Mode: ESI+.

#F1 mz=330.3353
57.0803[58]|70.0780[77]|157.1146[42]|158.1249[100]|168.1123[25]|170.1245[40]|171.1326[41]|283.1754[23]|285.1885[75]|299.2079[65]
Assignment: Tentative composition C20H44NO2+. This scan alone may not settle the call. Much of the strong signal is not assigned to this ion. Retention time: 2.5 min.

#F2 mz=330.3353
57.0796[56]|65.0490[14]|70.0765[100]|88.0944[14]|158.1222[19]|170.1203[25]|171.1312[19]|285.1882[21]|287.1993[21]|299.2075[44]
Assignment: Tentative composition C20H44NO2+. This scan alone may not settle the call. Much of the strong signal is not assigned to this ion. Retention time: 2.6 min.

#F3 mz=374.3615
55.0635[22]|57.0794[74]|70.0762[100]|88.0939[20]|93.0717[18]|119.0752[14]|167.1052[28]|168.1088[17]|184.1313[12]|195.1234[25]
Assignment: Tentative composition C22H48NO3+. Another ion of the same compound would help confirm this. Much of the strong signal is not assigned to this ion. Retention time: 2.6 min.

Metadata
Organism: Antarctic bacteria
Mass spectrometer: Agilent QTOF
Study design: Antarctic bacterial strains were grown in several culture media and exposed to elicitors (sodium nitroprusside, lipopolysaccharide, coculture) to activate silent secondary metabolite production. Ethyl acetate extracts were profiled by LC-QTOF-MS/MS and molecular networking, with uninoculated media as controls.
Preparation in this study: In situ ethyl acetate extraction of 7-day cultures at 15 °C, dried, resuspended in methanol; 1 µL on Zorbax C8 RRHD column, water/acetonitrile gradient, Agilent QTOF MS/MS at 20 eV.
Treatment: sodium nitroprusside (SNP)
Medium: ISP4
Study: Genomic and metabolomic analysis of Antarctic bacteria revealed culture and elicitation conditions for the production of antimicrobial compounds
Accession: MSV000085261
